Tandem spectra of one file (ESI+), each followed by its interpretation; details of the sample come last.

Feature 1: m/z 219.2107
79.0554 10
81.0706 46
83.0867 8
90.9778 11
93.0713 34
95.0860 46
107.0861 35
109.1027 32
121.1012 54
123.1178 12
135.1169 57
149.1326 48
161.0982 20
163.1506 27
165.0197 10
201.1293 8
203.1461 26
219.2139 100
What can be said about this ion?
Candidate ion formulas, none certain: C16H27+ (47% of fragment height). Assuming C16H27+: fragments: 149.1326 C11H17+, 135.1169 C10H15+, 123.1178 C9H15+, 121.1012 C9H13+, 107.0861 C8H11+, 95.0860 C7H11+, 83.0867 C6H11+, 81.0706 C6H9+, 79.0554 C6H7+. tR 5.2 min.

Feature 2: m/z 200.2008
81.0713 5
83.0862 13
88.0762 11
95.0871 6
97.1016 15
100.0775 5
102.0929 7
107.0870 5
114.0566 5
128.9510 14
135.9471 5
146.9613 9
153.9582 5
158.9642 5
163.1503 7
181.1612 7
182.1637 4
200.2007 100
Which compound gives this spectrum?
Likely formula C12H25NO ([M+H]+, ion C12H26NO+). tR 5.2 min.

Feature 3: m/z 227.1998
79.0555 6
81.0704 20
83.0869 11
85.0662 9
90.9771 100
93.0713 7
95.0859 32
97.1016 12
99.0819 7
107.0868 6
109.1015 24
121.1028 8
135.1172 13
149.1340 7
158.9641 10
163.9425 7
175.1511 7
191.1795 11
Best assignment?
The ion is C14H27O2+. A better scan would help confirm this. tR 5.2 min.

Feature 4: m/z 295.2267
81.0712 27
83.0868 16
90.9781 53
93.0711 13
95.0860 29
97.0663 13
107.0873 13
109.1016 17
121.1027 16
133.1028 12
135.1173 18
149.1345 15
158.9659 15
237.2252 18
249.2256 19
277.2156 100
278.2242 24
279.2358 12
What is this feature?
The ion is C18H31O3+. A better scan would help confirm this. tR 5.1 min.

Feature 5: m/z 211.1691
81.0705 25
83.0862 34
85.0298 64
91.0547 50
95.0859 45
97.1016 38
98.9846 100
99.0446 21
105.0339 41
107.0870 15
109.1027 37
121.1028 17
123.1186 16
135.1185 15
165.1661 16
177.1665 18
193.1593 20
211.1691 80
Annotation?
The ion is C13H23O2+. A better scan would help confirm this. tR 5.2 min.

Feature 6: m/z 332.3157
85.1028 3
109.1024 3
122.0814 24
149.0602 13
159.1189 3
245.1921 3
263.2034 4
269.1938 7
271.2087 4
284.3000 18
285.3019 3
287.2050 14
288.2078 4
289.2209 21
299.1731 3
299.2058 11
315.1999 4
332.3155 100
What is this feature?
Best ion formula, uncertain: C19H42NO3+. tR 5.1 min.

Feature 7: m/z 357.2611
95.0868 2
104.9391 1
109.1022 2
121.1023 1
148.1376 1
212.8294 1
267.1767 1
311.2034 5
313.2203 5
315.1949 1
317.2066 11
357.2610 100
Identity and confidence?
Best ion formula, uncertain: C18H38NaO5+. tR 5.3 min.

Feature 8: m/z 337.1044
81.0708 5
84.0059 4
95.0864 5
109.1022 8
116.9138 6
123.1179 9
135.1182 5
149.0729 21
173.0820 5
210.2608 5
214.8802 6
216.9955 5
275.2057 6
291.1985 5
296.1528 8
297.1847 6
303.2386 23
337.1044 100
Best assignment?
Best ion formula, uncertain: C18H18NaO5+. A better scan would help confirm this. tR 5.2 min.

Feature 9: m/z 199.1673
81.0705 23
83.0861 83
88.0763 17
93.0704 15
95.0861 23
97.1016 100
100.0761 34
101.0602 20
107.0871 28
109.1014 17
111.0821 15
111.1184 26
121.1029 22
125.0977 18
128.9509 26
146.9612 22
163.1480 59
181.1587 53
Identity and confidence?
Likely formula C12H22O2 ([M+H]+, ion C12H23O2+). tR 5.2 min.
Peaks: 181.1587 = C12H21O+ loss of H2O; 163.1480 = C12H19+ loss of 2 H2O; 109.1014 = C8H13+ loss of C4H10O2; 101.0602 = C5H9O2+ loss of C7H14; 97.1016 = C7H13+; 95.0861 = C7H11+; 93.0704 = C7H9+; 83.0861 = C6H11+; 81.0705 = C6H9+

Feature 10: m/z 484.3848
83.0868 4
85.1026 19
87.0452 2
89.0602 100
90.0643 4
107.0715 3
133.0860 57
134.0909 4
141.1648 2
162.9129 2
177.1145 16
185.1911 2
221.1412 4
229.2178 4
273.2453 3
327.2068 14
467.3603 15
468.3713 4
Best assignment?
[M+NH4]+ of C24H50O8; a weak lead is CCCCCCCCCCOCCOCCOCCOCCOCCOCCOCCO or something close to it. Likely class: Organooxygen compounds. tR 5.2 min.
Structure candidates for C24H50O8 [M+NH4]+, most likely first: CCCCCCCCCCOCCOCCOCCOCCOCCOCCOCCO: 0.65; something else: 0.35
Peaks: 467.3603 = C24H51O8+ loss of NH3; 229.2178 = C14H29O2+; 177.1145 = C11H15NO+•; 133.0860 = C6H13O3+; 89.0602 = C4H9O2+

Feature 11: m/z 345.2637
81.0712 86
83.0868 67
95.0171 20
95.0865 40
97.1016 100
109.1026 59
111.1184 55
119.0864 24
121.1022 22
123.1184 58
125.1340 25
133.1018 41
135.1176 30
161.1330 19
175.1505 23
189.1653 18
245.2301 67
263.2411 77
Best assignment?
Best ion formula, uncertain: C19H37O5+. A better scan would help confirm this. tR 5.1 min.

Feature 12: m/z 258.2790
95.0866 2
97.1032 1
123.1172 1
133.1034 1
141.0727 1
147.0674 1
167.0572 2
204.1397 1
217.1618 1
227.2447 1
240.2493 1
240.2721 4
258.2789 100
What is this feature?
Best ion formula, uncertain: C16H36NO+. A better scan would help confirm this. tR 5.2 min.

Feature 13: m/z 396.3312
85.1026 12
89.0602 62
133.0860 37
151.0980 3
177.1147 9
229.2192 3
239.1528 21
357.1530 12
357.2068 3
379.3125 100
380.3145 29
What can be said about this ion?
The ion is C20H46NO6+. A better scan would help confirm this. tR 5.3 min.

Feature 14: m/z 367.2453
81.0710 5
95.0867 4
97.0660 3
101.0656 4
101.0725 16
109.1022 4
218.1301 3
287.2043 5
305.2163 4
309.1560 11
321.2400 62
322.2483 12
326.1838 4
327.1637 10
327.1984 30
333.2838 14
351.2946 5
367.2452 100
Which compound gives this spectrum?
Best ion formula, uncertain: C19H36NaO5+. A better scan would help confirm this. tR 5.2 min.

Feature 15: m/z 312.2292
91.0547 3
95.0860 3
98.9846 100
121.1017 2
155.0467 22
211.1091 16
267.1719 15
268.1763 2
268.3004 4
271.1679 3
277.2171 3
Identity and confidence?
Likely formula C14H31O4P ([M+NH4]+, ion C14H35NO4P+). Likely class: Organic phosphoric acids and derivatives. tR 5.2 min.
Structure candidates for C14H31O4P [M+NH4]+, most likely first: dibutyl hexyl phosphate, CCCCCCOP(=O)(OCCCC)OCCCC: 0.11; butyl ethyl octyl phosphate, CCCCCCCCOP(=O)(OCC)OCCCC: 0.04; something else: 0.85
Peaks: 267.1719 = C12H28O4P+ loss of C2H7N; 155.0467 = C4H12O4P+; 98.9846 = H4O4P+

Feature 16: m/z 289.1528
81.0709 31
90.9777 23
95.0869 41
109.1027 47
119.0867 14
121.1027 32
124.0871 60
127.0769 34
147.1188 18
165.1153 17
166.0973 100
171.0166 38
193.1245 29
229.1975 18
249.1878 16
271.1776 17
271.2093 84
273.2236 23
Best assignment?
Fragments with one fitting formula: 124.0871 C6H10N3+. tR 5.2 min.

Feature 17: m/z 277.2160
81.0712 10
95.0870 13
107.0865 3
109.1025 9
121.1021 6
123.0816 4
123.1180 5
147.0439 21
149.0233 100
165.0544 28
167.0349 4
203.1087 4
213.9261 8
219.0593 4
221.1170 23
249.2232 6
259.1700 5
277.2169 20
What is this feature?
The ion is C18H29O2+. A better scan would help confirm this. Much of the strong signal is not assigned to this ion. tR 5.1 min.

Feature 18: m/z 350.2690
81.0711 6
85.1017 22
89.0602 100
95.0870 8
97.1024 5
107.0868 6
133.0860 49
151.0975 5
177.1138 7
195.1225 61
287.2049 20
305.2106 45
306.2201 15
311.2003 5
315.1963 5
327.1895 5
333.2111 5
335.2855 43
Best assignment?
Likely formula C21H32O3 ([M+NH4]+, ion C21H36NO3+). tR 5.2 min.
Peaks: 306.2201 = C19H30O3+•; 107.0868 = C8H11+; 97.1024 = C7H13+; 85.1017 = C6H13+; 81.0711 = C6H9+

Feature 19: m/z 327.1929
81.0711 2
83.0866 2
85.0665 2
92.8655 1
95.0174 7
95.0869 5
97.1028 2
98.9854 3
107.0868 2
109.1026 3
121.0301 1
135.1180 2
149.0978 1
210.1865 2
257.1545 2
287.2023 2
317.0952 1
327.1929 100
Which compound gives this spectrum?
The ion is C19H28NaO3+. This ion alone may not settle the call. tR 5.2 min.

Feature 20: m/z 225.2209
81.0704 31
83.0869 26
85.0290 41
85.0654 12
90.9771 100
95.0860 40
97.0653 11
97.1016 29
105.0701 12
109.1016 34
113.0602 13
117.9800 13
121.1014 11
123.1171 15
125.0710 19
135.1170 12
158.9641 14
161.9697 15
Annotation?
Likely formula C15H28O ([M+H]+, ion C15H29O+). tR 5.3 min.

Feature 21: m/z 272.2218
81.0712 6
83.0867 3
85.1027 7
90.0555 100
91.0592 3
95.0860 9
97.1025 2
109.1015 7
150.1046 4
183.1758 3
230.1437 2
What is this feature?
Best ion formula, uncertain: C15H30NO3+. The call may need more than this one scan. tR 5.1 min.
Peaks: 109.1015 = C8H13+; 95.0860 = C7H11+

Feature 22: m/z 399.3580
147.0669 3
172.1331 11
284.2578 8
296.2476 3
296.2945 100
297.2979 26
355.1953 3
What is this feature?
The ion is C23H47N2O3+. tR 5.2 min.

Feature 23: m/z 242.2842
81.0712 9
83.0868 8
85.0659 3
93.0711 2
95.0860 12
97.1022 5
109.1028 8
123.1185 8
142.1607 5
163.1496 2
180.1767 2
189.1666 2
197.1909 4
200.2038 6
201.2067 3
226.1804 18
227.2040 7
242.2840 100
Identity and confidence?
Best ion formula, uncertain: C16H36N+. A better scan would help confirm this. tR 5.2 min.

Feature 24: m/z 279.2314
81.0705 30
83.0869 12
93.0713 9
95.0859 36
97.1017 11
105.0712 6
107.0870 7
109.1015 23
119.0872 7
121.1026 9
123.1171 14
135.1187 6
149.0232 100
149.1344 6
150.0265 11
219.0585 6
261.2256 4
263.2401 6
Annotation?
The ion is C18H31O2+. A better scan would help confirm this. tR 5.2 min.

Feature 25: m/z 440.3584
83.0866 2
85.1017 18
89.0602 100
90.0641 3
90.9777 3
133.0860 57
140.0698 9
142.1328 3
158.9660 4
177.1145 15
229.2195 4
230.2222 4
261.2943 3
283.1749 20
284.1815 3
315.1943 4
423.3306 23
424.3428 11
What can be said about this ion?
Likely formula C22H46O7 ([M+NH4]+, ion C22H50NO7+). Likely class: Organooxygen compounds. A better scan would help confirm this. tR 5.3 min.
Structure candidates for C22H46O7 [M+NH4]+, most likely first: CCCCCCCCCCOCCOCCOCCOCCOCCOCCO: 0.39; something else: 0.61
Peaks: 177.1145 = C11H15NO+•; 133.0860 = C6H13O3+; 89.0602 = C4H9O2+; 85.1017 = C6H13+

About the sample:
Mass spectrometer: Q Exactive
Sample: run type: blank
Dataset: MS Group 4 Person 4.1 through 4.4
Accession: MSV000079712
